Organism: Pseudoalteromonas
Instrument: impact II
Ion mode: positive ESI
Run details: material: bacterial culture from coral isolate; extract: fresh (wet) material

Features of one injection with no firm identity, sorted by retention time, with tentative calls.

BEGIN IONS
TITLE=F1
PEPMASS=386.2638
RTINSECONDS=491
86.0962 100 C5H12N+
87.0997 5
105.0700 14 C8H9+
107.0497 5 C7H7O+
170.1523 8
189.1232 40 C8H17N2O3+
198.1489 18 C11H20NO2+
END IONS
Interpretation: Ion formula probably C19H36N3O5+.
Structure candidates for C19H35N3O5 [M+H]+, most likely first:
CCC(C)C(=O)NC(C(=O)NC(C(=O)NCC(=O)O)C(C)CC)C(C)CC (in silico) (0.09)
CCC(C)C(=O)NC(C(=O)NCC(=O)NC(C(=O)O)C(C)CC)C(C)CC (in silico) (0.04)
none of these (0.87)

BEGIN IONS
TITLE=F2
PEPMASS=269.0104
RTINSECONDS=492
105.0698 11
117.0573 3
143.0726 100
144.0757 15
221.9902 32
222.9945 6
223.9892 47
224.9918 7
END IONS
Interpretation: Losses from the precursor: CH3NO to 223.9892.

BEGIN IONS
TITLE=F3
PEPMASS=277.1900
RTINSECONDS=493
94.0653 12 C6H8N+
105.0697 15 C8H9+
108.0807 4 C7H10N+
148.1119 6 C10H14N+
150.1281 23 C10H16N+
162.1279 5 C11H16N+
164.1441 8 C11H18N+
173.1064 9 C11H13N2+
176.1305 5 C11H16N2+•
188.1310 6 C12H16N2+•
231.1849 38 C15H23N2+
232.1879 10
233.2016 7 C15H25N2+
277.1903 100 precursor
END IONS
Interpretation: C16H25N2O2+; most likely C16H24N2O2 as [M+H]+. No structure assigned.
Structure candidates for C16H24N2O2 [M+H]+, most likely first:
O=C(O)C1CCCC2C3CC(CN12)C1=CCCCN1C3 (in silico) (0.08)
Cn1ccc2c1CC1(C(=O)O)CCCN1C2C(C)(C)C (0.06)
none of these (0.86)

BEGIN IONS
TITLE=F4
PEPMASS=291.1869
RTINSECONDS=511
72.0807 23 C4H10N+
79.0533 6 C6H7+
103.0540 7 C8H7+
105.0698 100 C8H9+
106.0733 7
122.0964 26 C8H12N+
142.1223 16
150.1276 4
170.1174 16
245.1995 6
291.1853 67 precursor
END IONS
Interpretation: C20H23N2+; most likely C20H22N2 as [M+H]+. No structure assigned.

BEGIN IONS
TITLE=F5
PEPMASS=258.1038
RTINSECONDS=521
79.0542 8 C6H7+
86.0960 4 C5H12N+
103.0539 9 C8H7+
105.0700 100 C8H9+
106.0737 6
132.0811 6 C9H10N+
166.0417 12 C9H9ClN+
167.0488 20 C9H10ClN+•
169.0468 5
258.1050 73 precursor
END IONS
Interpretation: Ion formula probably C16H17ClN+.

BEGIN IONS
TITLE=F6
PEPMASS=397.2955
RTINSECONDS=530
86.0964 14 C5H12N+
105.0697 58 C8H9+
106.0727 7
134.0965 19 C9H12N+
163.0861 11 C9H11N2O+
193.1330 9 C11H17N2O+
205.1335 8 C12H17N2O+
233.2009 21 C15H25N2+
247.1811 8 C15H23N2O+
250.2276 15 C15H28N3+
254.1415 13 C16H18N2O+•
297.1956 100 C19H25N2O+
298.1992 18
397.2964 43 precursor
END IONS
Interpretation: Ion formula probably C24H37N4O+.

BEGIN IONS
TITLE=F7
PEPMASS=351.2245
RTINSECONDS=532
86.0958 4 C5H12N+
105.0693 14 C8H9+
107.0492 12 C7H7O+
191.1183 6 C11H15N2O+
238.1422 17
349.2090 9
351.2251 100 precursor
END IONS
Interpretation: C17H32N2NaO4+; most likely C17H32N2O4 as [M+Na]+. No structure assigned. Class: Carboxylic acids and derivatives. Another ion of the same compound would help confirm this.

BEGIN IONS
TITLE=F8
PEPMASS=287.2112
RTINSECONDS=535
103.0545 5 C8H7+
105.0698 100 C8H9+
106.0728 7
144.0801 6 C10H10N+
170.1908 6
287.2117 71 precursor
END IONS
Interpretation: C18H27N2O+; most likely C18H26N2O as [M+H]+. No structure assigned.
